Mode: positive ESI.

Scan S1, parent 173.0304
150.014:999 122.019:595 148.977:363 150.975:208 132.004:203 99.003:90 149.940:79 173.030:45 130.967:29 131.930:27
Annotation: Reads as inorganic or metal-containing ion. A better scan would help confirm this. Elutes at 4.5 min.

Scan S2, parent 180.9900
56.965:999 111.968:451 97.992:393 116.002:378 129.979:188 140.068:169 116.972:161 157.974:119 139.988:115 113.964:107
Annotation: Reads as inorganic or metal-containing ion. Elutes at 4.5 min.

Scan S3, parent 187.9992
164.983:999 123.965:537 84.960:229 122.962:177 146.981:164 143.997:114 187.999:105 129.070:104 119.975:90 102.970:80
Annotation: Reads as inorganic or metal-containing ion. Elutes at 4.6 min.

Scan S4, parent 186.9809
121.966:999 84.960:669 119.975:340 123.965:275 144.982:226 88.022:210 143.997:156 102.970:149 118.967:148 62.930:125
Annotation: Reads as inorganic or metal-containing ion. Elutes at 4.7 min.

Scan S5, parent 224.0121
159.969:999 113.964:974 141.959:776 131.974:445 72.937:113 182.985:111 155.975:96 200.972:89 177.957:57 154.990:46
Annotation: Reads as inorganic or metal-containing ion. Elutes at 4.8 min.

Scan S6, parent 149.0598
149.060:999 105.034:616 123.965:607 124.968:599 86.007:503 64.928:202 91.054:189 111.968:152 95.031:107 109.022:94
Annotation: Ion formula probably C9H9O2+. Elutes at 5.0 min.

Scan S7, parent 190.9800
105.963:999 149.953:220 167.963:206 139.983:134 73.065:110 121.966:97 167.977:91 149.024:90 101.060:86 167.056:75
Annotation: Reads as inorganic or metal-containing ion. Elutes at 5.1 min.

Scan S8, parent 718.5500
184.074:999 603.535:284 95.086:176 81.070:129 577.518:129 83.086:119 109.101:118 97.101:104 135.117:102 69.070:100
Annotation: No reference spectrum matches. No confident formula. By mass alone: 135.117 C10H15+, 109.101 C8H13+, 97.101 C7H13+, 95.086 C7H11+, 83.086 C6H11+, 81.070 C6H9+, 69.070 C5H9+. Elutes at 5.2 min.

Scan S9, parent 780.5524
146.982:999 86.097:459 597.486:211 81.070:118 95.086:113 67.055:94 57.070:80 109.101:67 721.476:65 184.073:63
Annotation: Likely formula C42H80NO8P ([M+Na]+, ion C42H80NNaO8P+). Likely class: Glycerophospholipids. Elutes at 5.2 min.
Peaks:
  m/z 57.070 C4H9+
  m/z 67.055 C5H7+
  m/z 81.070 C6H9+
  m/z 86.097 C5H12N+
  m/z 95.086 C7H11+
  m/z 109.101 C8H13+
  m/z 146.982 C2H5NaO4P+
  m/z 721.476 C39H71NaO8P+ (C3H9N lost)

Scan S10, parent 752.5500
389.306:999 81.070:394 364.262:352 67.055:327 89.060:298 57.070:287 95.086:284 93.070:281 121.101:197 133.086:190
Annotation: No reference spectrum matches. No confident formula. By mass alone: 133.086 C6H13O3+, 121.101 C9H13+, 95.086 C7H11+, 93.070 C7H9+, 89.060 C4H9O2+, 81.070 C6H9+, 67.055 C5H7+, 57.070 C4H9+. Elutes at 5.2 min.

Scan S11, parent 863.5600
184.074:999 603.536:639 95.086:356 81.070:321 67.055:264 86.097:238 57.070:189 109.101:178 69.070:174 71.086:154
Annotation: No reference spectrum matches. No confident formula. By mass alone: 109.101 C8H13+, 95.086 C7H11+, 86.097 C5H12N+, 81.070 C6H9+, 71.086 C5H11+, 69.070 C5H9+, 67.055 C5H7+, 57.070 C4H9+. Elutes at 5.3 min.

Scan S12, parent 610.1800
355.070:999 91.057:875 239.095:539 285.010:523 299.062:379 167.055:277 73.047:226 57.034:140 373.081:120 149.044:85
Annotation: Reads as siloxane background ion. Elutes at 5.4 min.

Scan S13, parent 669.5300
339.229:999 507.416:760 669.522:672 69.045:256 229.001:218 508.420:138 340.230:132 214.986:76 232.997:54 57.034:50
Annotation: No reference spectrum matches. No confident formula. By mass alone: 69.045 C3H5N2+, 57.034 C3H5O+. Elutes at 5.5 min.

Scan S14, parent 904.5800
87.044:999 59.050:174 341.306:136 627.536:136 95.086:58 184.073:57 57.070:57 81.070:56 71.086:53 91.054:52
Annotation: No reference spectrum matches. No confident formula. By mass alone: 95.086 C7H11+, 91.054 C7H7+, 87.044 C4H7O2+, 81.070 C6H9+, 71.086 C5H11+, 59.050 C3H7O+, 57.070 C4H9+. Elutes at 5.5 min.

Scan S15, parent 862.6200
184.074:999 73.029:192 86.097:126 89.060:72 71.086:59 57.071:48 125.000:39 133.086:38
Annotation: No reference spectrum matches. No confident formula. By mass alone: 89.060 C4H9O2+, 86.097 C5H12N+, 73.029 C3H5O2+, 71.086 C5H11+. Elutes at 5.6 min.

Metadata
Organism or sample type: Homo sapiens
MS platform: Q Exactive
Study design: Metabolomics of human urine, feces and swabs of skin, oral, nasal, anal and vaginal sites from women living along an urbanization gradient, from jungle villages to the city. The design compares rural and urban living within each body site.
Sample: method: C18 positive ESI, Q Exactive
Study: Amerindians UrbanizationGradient
MassIVE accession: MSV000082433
